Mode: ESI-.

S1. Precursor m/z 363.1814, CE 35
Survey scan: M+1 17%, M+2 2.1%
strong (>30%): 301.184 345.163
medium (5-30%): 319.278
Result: The ion is C20H27O6-. Some main peaks are unassigned, so the spectrum may be mixed. RT 3918 s.

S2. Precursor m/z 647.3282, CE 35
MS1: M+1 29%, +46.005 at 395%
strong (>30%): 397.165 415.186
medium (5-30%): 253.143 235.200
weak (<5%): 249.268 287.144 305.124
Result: Tentative composition C31H51O14-. This ion alone may not settle the call. Some main peaks are unassigned, so the spectrum may be mixed. RT 3929 s.

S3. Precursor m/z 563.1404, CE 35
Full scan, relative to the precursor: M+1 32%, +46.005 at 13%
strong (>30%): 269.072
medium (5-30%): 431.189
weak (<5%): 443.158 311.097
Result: Tentative composition C26H27O14-. A better scan would help confirm this. Some main peaks are unassigned, so the spectrum may be mixed. RT 3941 s.

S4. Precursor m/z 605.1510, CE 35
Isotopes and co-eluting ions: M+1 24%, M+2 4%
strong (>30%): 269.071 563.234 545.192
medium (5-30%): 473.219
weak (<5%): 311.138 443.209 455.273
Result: The ion is C28H29O15-. A better scan would help confirm this. Some main peaks are unassigned, so the spectrum may be mixed. RT 3946 s.

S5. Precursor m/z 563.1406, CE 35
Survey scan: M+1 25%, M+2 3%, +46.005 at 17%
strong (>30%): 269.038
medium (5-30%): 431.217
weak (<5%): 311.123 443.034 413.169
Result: Tentative composition C26H27O14-. A better scan would help confirm this. RT 3969 s.

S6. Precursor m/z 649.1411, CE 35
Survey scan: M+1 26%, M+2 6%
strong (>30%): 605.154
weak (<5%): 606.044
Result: Tentative composition C29H29O17-. Confidence 0.54. RT 3989 s.
Possible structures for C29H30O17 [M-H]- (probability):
  0.18 Malonylapiin, O=C(O)CC(=O)OCC1OC(Oc2cc(O)c3c(=O)cc(-c4ccc(O)cc4)oc3c2)C(OC2OCC(O)(CO)C2O)C(O)C1O
  0.82 none of these
Peaks:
  605.154 C28H29O15- (loss of CO2)

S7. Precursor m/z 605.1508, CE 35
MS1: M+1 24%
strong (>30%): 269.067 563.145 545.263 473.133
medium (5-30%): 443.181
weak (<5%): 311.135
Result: The ion is C28H29O15-. A better scan would help confirm this. RT 3998 s.

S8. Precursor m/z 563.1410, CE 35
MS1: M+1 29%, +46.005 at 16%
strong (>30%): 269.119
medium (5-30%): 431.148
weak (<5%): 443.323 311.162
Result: Tentative composition C26H27O14-. This ion alone may not settle the call. Confidence 0.63. RT 4006 s.
Peaks:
  269.119 C17H17O3-

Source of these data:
Listed for the study as a whole: Petroselinum crispum, blank sample
Acquired on: LTQ-FT (Thermo Fisher Scientific)
Sample: organism: Petroselinum crispum; treatment: greenhouse grown, 34S labeled; cultivar: Paramount; tissue: shoot
Title: LC-MS analysis of parsley
